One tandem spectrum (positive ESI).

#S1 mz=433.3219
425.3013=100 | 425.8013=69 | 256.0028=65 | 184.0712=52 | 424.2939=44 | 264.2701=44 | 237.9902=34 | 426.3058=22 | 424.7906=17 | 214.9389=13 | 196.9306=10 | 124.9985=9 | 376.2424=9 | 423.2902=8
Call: Unknown. tR 426 s.
